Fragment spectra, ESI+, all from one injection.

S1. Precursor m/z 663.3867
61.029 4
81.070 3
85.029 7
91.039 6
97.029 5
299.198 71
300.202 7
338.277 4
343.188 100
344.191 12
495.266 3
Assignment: Fragments with one fitting formula: 91.039 C3H7O3+, 85.029 C4H5O2+. No formula scored well. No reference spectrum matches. Retention time: 368 s.

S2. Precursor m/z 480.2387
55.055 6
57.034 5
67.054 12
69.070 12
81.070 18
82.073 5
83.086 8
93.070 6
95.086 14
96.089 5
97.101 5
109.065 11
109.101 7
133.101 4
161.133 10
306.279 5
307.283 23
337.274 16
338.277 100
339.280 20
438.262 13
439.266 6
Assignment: Ion formula C28H34NO6+; adduct and structure open. A better scan would help confirm this. Much of the strong signal is not assigned to this ion. Retention time: 365 s.

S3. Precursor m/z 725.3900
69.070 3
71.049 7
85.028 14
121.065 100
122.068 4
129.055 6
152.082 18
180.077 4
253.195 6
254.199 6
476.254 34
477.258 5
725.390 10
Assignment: Ion formula probably C42H53N4O7+. This ion alone may not settle the call. Estimated probability 0.73. Retention time: 367 s.
Peak formulas, by exact mass: m/z 725.390 C42H53N4O7+ (precursor); m/z 476.254 C28H34N3O4+; m/z 253.195 C19H25+; m/z 152.082 C7H10N3O+; m/z 129.055 C6H9O3+; m/z 121.065 C8H9O+; m/z 85.028 C4H5O2+; m/z 71.049 C4H7O+

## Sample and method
Species: Alternaria
Mass spectrometer: Q Exactive
Study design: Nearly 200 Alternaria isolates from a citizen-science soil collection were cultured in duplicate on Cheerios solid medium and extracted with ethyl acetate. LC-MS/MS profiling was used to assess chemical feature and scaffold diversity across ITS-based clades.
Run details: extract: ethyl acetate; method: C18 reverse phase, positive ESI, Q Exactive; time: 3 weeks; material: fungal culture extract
Dataset: Chemical and Genetic Fungal Diversity
